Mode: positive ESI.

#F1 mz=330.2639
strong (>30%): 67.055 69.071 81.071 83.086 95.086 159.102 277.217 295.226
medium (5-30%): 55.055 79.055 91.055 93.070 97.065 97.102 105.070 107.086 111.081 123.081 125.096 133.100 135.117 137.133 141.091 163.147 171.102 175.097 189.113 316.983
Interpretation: By mass alone: 171.102 C9H15O3+, 159.102 C8H15O3+, 141.091 C8H13O2+, 137.133 C10H17+, 125.096 C8H13O+, 123.081 C8H11O+, 111.081 C7H11O+, 107.086 C8H11+, 105.070 C8H9+, 95.086 C7H11+, 93.070 C7H9+, 83.086 C6H11+. Retention 247 s.

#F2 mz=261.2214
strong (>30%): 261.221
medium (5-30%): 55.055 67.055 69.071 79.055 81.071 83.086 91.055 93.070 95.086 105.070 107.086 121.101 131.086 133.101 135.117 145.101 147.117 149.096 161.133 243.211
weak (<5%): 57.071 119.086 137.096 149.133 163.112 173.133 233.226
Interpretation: By mass alone: 173.133 C13H17+, 163.112 C11H15O+, 161.133 C12H17+, 149.133 C11H17+, 149.096 C10H13O+, 147.117 C11H15+, 145.101 C11H13+, 137.096 C9H13O+, 135.117 C10H15+, 133.101 C10H13+, 131.086 C10H11+, 121.101 C9H13+, 119.086 C9H11+, 107.086 C8H11+, 105.070 C8H9+, 95.086 C7H11+, 93.070 C7H9+. Retention 253 s.

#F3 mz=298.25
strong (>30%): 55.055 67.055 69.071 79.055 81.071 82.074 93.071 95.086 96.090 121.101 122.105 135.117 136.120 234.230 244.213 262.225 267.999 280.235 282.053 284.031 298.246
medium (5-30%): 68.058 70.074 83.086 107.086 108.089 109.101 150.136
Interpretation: By mass alone: 135.117 C10H15+, 121.101 C9H13+, 109.101 C8H13+, 95.086 C7H11+. Retention 253 s.

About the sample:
Species: Botrytis cinerea
Acquired on: Q Exactive Plus
Preparation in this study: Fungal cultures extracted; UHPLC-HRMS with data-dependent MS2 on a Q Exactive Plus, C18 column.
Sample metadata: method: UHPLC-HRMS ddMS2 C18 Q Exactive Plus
Data set: environmental fungi dataset 01
